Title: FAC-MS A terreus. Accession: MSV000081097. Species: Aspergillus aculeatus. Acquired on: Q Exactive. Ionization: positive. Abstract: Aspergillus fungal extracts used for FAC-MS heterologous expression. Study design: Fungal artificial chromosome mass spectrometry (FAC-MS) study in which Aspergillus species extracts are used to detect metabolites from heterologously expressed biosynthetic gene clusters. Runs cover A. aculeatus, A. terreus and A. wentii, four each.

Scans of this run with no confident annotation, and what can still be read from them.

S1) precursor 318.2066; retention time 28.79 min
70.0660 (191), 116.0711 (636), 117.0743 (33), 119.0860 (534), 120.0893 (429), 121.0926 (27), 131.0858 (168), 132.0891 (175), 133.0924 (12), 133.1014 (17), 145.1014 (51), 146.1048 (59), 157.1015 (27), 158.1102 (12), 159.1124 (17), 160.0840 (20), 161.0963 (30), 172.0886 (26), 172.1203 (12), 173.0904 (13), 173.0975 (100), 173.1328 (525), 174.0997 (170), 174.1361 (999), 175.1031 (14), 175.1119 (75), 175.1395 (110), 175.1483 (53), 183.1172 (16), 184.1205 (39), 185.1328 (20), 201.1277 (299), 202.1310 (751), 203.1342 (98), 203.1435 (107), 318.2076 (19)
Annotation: Fragments with one fitting formula: 145.1014 C11H13+, 131.0858 C10H11+, 119.0860 C9H11+, 116.0711 C5H10NO2+, 70.0660 C4H8N+. Possible markers: 70.0660 (proline immonium).

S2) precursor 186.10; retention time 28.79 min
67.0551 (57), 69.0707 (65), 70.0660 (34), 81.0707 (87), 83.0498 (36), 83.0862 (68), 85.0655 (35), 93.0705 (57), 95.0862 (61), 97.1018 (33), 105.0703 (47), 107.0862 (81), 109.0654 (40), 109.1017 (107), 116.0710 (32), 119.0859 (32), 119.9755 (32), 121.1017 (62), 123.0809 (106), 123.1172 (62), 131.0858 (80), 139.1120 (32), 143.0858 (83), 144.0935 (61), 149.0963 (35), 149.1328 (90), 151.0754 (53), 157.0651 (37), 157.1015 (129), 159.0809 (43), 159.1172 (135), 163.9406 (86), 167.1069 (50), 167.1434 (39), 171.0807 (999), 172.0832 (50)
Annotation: Fragments with one fitting formula: 123.1172 C9H15+, 123.0809 C8H11O+, 121.1017 C9H13+, 109.1017 C8H13+, 107.0862 C8H11+, 95.0862 C7H11+, 93.0705 C7H9+, 83.0862 C6H11+, 81.0707 C6H9+, 69.0707 C5H9+, 67.0551 C5H7+.

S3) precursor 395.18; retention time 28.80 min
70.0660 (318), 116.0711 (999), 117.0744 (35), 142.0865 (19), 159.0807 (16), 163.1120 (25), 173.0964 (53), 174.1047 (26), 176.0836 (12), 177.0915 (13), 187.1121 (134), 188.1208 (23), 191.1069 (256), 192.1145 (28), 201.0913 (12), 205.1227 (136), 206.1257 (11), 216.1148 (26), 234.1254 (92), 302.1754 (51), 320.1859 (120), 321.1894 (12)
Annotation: Fragments with one fitting formula: 116.0711 C5H10NO2+, 70.0660 C4H8N+. Possible markers: 70.0660 (proline immonium).

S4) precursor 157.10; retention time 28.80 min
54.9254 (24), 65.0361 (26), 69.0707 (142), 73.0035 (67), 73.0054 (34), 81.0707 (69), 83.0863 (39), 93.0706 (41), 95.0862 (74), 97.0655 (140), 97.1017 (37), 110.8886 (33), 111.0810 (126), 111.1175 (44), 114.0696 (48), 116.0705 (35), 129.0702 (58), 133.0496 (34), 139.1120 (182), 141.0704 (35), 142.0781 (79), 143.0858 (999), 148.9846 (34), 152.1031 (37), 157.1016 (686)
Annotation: Fragments with one fitting formula: 143.0858 C11H11+, 129.0702 C10H9+, 95.0862 C7H11+, 81.0707 C6H9+, 69.0707 C5H9+.

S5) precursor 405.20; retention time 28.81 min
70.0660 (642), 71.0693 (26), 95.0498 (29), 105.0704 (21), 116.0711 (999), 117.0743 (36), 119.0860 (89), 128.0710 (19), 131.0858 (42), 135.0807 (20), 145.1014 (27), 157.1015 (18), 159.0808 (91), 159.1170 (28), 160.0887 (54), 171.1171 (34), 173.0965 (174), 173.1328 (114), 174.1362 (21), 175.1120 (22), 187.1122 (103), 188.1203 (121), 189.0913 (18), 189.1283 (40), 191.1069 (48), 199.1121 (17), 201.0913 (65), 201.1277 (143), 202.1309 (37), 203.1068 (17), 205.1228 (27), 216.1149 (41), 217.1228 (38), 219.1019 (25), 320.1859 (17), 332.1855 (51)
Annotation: Fragments with one fitting formula: 119.0860 C9H11+, 116.0711 C5H10NO2+, 70.0660 C4H8N+. Possible markers: 70.0660 (proline immonium).

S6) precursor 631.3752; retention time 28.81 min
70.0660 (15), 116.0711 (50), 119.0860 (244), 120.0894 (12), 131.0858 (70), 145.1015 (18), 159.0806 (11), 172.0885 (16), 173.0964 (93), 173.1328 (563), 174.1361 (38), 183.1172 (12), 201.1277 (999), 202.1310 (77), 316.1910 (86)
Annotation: Fragments with one fitting formula: 131.0858 C10H11+, 119.0860 C9H11+.

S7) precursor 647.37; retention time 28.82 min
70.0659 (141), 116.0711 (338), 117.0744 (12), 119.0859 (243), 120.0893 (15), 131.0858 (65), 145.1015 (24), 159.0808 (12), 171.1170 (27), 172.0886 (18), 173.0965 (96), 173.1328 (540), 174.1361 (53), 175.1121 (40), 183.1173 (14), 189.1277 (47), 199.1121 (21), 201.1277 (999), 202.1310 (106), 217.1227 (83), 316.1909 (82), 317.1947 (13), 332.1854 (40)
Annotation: Fragments with one fitting formula: 131.0858 C10H11+, 119.0859 C9H11+, 116.0711 C5H10NO2+, 70.0659 C4H8N+.

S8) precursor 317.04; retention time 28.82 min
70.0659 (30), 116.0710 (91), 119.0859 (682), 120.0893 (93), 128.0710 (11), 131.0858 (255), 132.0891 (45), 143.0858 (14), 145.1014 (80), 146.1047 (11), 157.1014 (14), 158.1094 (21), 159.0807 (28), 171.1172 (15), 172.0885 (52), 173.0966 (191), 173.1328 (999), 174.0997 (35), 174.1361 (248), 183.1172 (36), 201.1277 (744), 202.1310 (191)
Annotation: Fragments with one fitting formula: 116.0710 C5H10NO2+.
